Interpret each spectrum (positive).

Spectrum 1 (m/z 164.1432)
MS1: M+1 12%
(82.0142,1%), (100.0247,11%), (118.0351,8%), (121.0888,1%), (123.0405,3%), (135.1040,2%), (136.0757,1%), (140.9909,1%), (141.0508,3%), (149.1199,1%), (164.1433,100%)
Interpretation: Best ion formula, uncertain: C11H18N+. Eluted at 129 s. CE 35.

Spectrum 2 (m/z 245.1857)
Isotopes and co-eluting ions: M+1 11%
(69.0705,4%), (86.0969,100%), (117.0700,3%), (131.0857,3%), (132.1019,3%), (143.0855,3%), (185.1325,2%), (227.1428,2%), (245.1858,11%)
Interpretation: Tentatively H-Leu-Ile-OH, CCC(C)C(NC(=O)C(N)CC(C)C)C(=O)O or a related isomer (C12H24N2O3, [M+H]+). Eluted at 125 s. CE 35.
Possible structures for C12H24N2O3 [M+H]+ (probability): Isoleucylisoleucine, CCC(C)C(N)C(=O)NC(C(=O)O)C(C)CC 6%; Leucylleucine, CC(C)CC(N)C(=O)NC(CC(C)C)C(=O)O 5%; H-Leu-Ile-OH, CCC(C)C(NC(=O)C(N)CC(C)C)C(=O)O 5%; H-Ile-Leu-OH, CCC(C)C(N)C(=O)NC(CC(C)C)C(=O)O 4%; other 80%
Assigned peaks: 245.1858: C12H25N2O3+ (precursor); 86.0969: C5H12N+; 69.0705: C5H9+

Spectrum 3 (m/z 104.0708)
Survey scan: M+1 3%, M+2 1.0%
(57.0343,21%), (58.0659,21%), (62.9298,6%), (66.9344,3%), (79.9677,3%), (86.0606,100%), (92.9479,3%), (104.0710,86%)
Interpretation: Likely 3-aminoisobutanoic acid, CC(CN)C(=O)O (C4H9NO2, [M+H]+). Eluted at 128 s. CE 35.
Possible structures for C4H9NO2 [M+H]+ (probability): 3-aminoisobutanoic acid, CC(CN)C(=O)O 80%; other 20%
Assigned peaks: 104.0710: C4H10NO2+ (precursor); 86.0606: C4H8NO+ (loss of H2O); 58.0659: C3H8N+ (loss of CH2O2); 57.0343: C3H5O+ (loss of CH5NO)

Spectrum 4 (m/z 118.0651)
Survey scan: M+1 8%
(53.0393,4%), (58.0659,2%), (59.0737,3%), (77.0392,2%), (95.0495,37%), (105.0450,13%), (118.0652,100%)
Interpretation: Best ion formula, uncertain: C8H8N+. Eluted at 120 s. CE 35.

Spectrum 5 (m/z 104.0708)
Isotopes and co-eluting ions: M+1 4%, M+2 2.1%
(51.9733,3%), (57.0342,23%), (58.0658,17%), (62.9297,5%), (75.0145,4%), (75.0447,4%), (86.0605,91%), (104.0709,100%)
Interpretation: Likely 3-aminoisobutanoic acid, CC(CN)C(=O)O (C4H9NO2, [M+H]+). Eluted at 139 s. CE 35.
Possible structures for C4H9NO2 [M+H]+ (probability): 3-aminoisobutanoic acid, CC(CN)C(=O)O 80%; other 20%
Assigned peaks: 104.0709: C4H10NO2+ (precursor); 86.0605: C4H8NO+ (loss of H2O); 75.0447: C3H7O2+ (loss of CH3N); 58.0658: C3H8N+ (loss of CH2O2); 57.0342: C3H5O+ (loss of CH5NO)

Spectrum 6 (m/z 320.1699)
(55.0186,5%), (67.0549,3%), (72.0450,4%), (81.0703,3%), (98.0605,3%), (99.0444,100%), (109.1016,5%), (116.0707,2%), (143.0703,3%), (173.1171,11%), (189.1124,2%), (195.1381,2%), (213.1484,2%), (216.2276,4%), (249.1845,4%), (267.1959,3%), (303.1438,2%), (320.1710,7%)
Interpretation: Likely Tetraethylene glycol diacrylate, C=CC(=O)OCCOCCOCCOCCOC(=O)C=C (C14H22O7, [M+NH4]+). The spectrum may be mixed. Eluted at 124 s. CE 35.
Possible structures for C14H22O7 [M+NH4]+ (probability): Tetraethylene glycol diacrylate, C=CC(=O)OCCOCCOCCOCCOC(=O)C=C 70%; other 30%
Assigned peaks: 320.1710: C14H26NO7+ (precursor); 173.1171: C9H17O3+; 109.1016: C8H13+; 99.0444: C5H7O2+ (piece *CCOC(=O)C=C); 55.0186: C3H3O+

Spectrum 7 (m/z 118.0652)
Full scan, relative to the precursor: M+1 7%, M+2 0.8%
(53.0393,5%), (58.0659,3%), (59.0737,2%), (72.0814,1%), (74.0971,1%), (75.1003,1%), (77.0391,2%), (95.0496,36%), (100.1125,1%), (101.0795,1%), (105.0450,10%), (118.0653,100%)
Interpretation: Best ion formula, uncertain: C8H8N+. Eluted at 132 s. CE 35.

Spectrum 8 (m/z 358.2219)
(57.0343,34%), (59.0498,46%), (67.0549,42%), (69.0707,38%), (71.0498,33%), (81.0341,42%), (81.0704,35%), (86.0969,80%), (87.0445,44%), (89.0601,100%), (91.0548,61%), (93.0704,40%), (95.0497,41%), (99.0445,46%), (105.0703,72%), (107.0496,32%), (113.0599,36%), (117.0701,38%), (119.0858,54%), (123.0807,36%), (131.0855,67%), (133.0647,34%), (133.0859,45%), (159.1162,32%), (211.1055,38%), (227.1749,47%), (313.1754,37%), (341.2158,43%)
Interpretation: Best ion formula, uncertain: C18H32NO6+. The spectrum may be mixed. Eluted at 123 s. CE 35.
Assigned peaks: 159.1162: C12H15+; 133.0859: C6H13O3+; 133.0647: C9H9O+; 131.0855: C10H11+; 123.0807: C8H11O+; 119.0858: C9H11+; 117.0701: C9H9+; 113.0599: C6H9O2+; 107.0496: C7H7O+; 105.0703: C8H9+; 99.0445: C5H7O2+; 95.0497: C6H7O+; 93.0704: C7H9+; 91.0548: C7H7+; 89.0601: C4H9O2+; 87.0445: C4H7O2+; 86.0969: C5H12N+; 81.0704: C6H9+; 81.0341: C5H5O+; 71.0498: C4H7O+; 69.0707: C5H9+; 67.0549: C5H7+; 59.0498: C3H7O+; 57.0343: C3H5O+

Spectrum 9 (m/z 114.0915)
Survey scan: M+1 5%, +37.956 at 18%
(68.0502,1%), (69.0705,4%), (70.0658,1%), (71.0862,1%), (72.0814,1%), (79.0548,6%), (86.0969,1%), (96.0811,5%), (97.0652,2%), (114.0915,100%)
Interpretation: Likely Caprolactam, OC1=NCCCCC1 (C6H11NO, [M+H]+). Eluted at 125 s. CE 35.
Possible structures for C6H11NO [M+H]+ (probability): Caprolactam, OC1=NCCCCC1 71%; other 29%
Assigned peaks: 114.0915: C6H12NO+ (precursor); 97.0652: C6H9O+ (loss of NH3); 96.0811: C6H10N+ (loss of H2O); 86.0969: C5H12N+ (loss of CO); 79.0548: C6H7+ (loss of H2O + NH3); 72.0814: C4H10N+ (loss of C2H2O); 71.0862: C5H11+ (loss of HNCO); 70.0658: C4H8N+ (loss of C2H4O); 69.0705: C5H9+ (loss of CH3NO); 68.0502: C4H6N+ (loss of C2H6O)

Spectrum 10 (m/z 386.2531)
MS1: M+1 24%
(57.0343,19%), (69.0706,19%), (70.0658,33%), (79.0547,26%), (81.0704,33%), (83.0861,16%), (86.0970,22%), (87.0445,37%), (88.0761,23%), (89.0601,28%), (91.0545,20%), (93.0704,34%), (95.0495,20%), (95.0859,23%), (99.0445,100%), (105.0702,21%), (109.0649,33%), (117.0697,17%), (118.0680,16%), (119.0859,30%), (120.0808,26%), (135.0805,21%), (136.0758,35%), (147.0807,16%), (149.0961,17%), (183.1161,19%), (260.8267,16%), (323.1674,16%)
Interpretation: Best ion formula, uncertain: C20H36NO6+. Eluted at 138 s. CE 35.
Assigned peaks: 149.0961: C10H13O+; 147.0807: C10H11O+; 136.0758: C8H10NO+; 135.0805: C9H11O+; 120.0808: C8H10N+; 119.0859: C9H11+; 117.0697: C9H9+; 109.0649: C7H9O+; 105.0702: C8H9+; 99.0445: C5H7O2+; 95.0859: C7H11+; 95.0495: C6H7O+; 93.0704: C7H9+; 91.0545: C7H7+; 89.0601: C4H9O2+; 88.0761: C4H10NO+; 87.0445: C4H7O2+; 86.0970: C5H12N+; 83.0861: C6H11+; 81.0704: C6H9+; 79.0547: C6H7+; 70.0658: C4H8N+; 69.0706: C5H9+; 57.0343: C3H5O+

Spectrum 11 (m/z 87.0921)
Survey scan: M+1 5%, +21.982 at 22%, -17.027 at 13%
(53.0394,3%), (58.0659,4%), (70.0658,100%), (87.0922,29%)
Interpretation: Likely formula C4H10N2 ([M+H]+, ion C4H11N2+). Eluted at 138 s. CE 35.
Possible structures for C4H10N2 [M+H]+ (probability): 2-methylprop-1-ene-1,1-diamine, CC(C)=C(N)N 11%; 1-imino-2-methylpropan-2-amine, CC(C)(N)C=N 4%; but-3-ene-1,1-diamine, C=CCC(N)N 4%; 2-(methylideneamino)propan-2-amine, C=NC(C)(C)N 4%; pyrrolidin-3-amine, NC1CCNC1 3%; other 74%
Assigned peaks: 87.0922: C4H11N2+ (precursor); 70.0658: C4H8N+ (loss of NH3)

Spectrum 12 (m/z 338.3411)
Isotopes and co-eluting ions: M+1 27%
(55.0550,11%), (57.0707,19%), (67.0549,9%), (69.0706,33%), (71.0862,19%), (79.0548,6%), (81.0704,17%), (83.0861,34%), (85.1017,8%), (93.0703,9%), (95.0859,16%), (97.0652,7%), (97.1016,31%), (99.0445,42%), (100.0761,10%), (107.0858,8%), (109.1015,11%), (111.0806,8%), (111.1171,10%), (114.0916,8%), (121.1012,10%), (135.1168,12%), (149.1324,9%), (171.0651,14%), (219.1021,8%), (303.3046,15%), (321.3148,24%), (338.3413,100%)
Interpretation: Composition C22H44NO+; not identified further. Eluted at 134 s. CE 35.
Assigned peaks: 338.3413: C22H44NO+ (precursor); 303.3046: C22H39+ (loss of H2O + NH3); 149.1324: C11H17+; 135.1168: C10H15+; 121.1012: C9H13+; 114.0916: C6H12NO+; 111.1171: C8H15+; 111.0806: C7H11O+; 109.1015: C8H13+; 107.0858: C8H11+; 100.0761: C5H10NO+; 97.1016: C7H13+; 97.0652: C6H9O+; 95.0859: C7H11+; 93.0703: C7H9+; 85.1017: C6H13+; 83.0861: C6H11+; 81.0704: C6H9+; 79.0548: C6H7+; 71.0862: C5H11+; 69.0706: C5H9+; 67.0549: C5H7+; 57.0707: C4H9+; 55.0550: C4H7+

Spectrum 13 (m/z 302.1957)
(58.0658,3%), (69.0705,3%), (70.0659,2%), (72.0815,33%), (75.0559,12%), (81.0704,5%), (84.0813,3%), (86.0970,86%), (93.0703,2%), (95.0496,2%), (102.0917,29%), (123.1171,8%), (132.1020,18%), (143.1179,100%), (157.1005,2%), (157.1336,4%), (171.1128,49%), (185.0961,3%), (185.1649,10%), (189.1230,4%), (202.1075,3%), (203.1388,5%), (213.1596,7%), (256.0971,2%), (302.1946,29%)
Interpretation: Composition C15H28NO5+; not identified further. A better scan would help confirm this. The spectrum may be mixed. Eluted at 137 s. CE 35.

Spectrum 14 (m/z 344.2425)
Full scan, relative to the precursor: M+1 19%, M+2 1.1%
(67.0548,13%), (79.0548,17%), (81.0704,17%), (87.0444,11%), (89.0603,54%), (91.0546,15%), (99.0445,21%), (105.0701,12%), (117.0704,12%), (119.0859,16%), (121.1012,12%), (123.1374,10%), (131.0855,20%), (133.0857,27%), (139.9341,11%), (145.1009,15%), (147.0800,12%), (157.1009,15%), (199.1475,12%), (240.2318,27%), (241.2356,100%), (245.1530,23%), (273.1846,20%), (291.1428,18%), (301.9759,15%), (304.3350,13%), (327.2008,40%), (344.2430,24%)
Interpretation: Likely formula C18H33NO5 ([M+H]+, ion C18H34NO5+). A better scan would help confirm this. Eluted at 136 s. CE 35.
Assigned peaks: 344.2430: C18H34NO5+ (precursor); 273.1846: C18H25O2+ (loss of H9NO3); 240.2318: C15H30NO+; 157.1009: C12H13+; 147.0800: C10H11O+; 145.1009: C11H13+; 131.0855: C10H11+; 121.1012: C9H13+; 119.0859: C9H11+; 117.0704: C9H9+; 105.0701: C8H9+; 99.0445: C5H7O2+; 91.0546: C7H7+; 87.0444: C4H7O2+; 81.0704: C6H9+; 79.0548: C6H7+; 67.0548: C5H7+

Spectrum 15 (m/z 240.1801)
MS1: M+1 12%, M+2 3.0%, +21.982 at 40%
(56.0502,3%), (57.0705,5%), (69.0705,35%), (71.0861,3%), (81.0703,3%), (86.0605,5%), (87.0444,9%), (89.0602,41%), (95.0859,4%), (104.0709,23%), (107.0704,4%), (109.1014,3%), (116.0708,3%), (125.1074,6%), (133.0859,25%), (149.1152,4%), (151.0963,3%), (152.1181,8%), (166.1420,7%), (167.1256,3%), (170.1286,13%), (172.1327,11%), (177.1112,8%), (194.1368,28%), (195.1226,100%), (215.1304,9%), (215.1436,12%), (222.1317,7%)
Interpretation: Composition C10H26NO5+; not identified further. A better scan would help confirm this. Eluted at 138 s. CE 35.
Assigned peaks: 195.1226: C8H19O5+ (loss of C2H7N); 172.1327: C9H18NO2+ (loss of CH8O3); 107.0704: C4H11O3+; 95.0859: C7H11+; 89.0602: C4H9O2+; 87.0444: C4H7O2+; 69.0705: C5H9+; 57.0705: C4H9+

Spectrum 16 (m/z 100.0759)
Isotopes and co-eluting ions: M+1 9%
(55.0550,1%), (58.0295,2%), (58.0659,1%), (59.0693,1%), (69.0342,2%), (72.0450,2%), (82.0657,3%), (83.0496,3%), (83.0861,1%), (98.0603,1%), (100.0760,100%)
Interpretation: Likely formula C5H9NO ([M+H]+, ion C5H10NO+). Eluted at 119 s. CE 35.
Possible structures for C5H9NO [M+H]+ (probability): Butyl isocyanate, CCCCN=C=O 8%; 4-ethylazetidin-2-one, CCC1CC(=O)N1 7%; other 85%
Assigned peaks: 100.0760: C5H10NO+ (precursor); 83.0496: C5H7O+ (loss of NH3); 82.0657: C5H8N+ (loss of H2O); 72.0450: C3H6NO+ (loss of C2H4); 69.0342: C4H5O+ (loss of CH5N); 58.0659: C3H8N+ (loss of C2H2O); 58.0295: C2H4NO+ (loss of C3H6); 55.0550: C4H7+ (loss of CH3NO)

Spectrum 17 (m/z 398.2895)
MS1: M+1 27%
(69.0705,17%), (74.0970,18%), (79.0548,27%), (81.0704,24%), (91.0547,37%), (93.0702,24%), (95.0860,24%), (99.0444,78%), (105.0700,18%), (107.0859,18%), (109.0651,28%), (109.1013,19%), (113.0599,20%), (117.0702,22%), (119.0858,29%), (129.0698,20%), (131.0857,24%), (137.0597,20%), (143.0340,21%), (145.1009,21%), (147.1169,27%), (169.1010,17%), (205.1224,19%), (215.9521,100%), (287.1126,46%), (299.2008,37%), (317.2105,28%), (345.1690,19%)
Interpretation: Best ion formula, uncertain: C22H40NO5+. Eluted at 123 s. CE 35.
Assigned peaks: 299.2008: C20H27O2+ (loss of C2H13NO3); 205.1224: C13H17O2+; 169.1010: C13H13+; 147.1169: C11H15+; 145.1009: C11H13+; 143.0340: C6H7O4+; 137.0597: C8H9O2+; 131.0857: C10H11+; 129.0698: C10H9+; 119.0858: C9H11+; 117.0702: C9H9+; 113.0599: C6H9O2+; 109.1013: C8H13+; 109.0651: C7H9O+; 107.0859: C8H11+; 105.0700: C8H9+; 99.0444: C5H7O2+; 95.0860: C7H11+; 93.0702: C7H9+; 91.0547: C7H7+; 81.0704: C6H9+; 79.0548: C6H7+; 74.0970: C4H12N+; 69.0705: C5H9+

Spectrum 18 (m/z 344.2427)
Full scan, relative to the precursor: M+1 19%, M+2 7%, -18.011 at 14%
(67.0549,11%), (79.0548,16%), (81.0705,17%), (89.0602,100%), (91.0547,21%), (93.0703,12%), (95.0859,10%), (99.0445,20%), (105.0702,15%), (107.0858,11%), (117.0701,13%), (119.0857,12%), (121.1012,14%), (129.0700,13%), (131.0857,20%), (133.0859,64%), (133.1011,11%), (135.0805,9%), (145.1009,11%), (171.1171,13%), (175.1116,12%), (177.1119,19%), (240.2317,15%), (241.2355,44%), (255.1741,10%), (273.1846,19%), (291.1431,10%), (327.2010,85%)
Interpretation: Likely formula C18H30O5 ([M+NH4]+, ion C18H34NO5+). Eluted at 125 s. CE 35.
Assigned peaks: 273.1846: C18H25O2+ (loss of H9NO3); 255.1741: C18H23O+ (loss of H11NO4); 240.2317: C15H30NO+; 175.1116: C12H15O+; 171.1171: C13H15+; 145.1009: C11H13+; 135.0805: C9H11O+; 133.1011: C10H13+; 131.0857: C10H11+; 129.0700: C10H9+; 121.1012: C9H13+; 119.0857: C9H11+; 117.0701: C9H9+; 107.0858: C8H11+; 105.0702: C8H9+; 99.0445: C5H7O2+; 95.0859: C7H11+; 93.0703: C7H9+; 91.0547: C7H7+; 81.0705: C6H9+; 79.0548: C6H7+; 67.0549: C5H7+

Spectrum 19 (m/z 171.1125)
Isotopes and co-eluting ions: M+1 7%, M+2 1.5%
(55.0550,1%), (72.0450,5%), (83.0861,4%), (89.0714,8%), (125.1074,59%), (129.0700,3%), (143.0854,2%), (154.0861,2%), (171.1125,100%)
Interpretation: Likely formula C8H14N2O2 ([M+H]+, ion C8H15N2O2+). Likely class: Carboxylic acids and derivatives. Eluted at 121 s. CE 35.
Assigned peaks: 171.1125: C8H15N2O2+ (precursor); 125.1074: C7H13N2+ (loss of CH2O2); 89.0714: C3H9N2O+ (loss of C5H6O); 83.0861: C6H11+ (loss of C2H4N2O2); 72.0450: C3H6NO+ (loss of C5H9NO)

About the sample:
Acquired on: Q Exactive
Sample: method: HILIC positive mode DDA; time: 96 hours; dose: 90 nM; treatment: 13C7,15N-labelled homarine; material: marine particulate matter on filter; latitude and longitude as deposited: 48.15 N, 123.01 W; setting: Puget Sound seawater, 8 m depth, summer
Data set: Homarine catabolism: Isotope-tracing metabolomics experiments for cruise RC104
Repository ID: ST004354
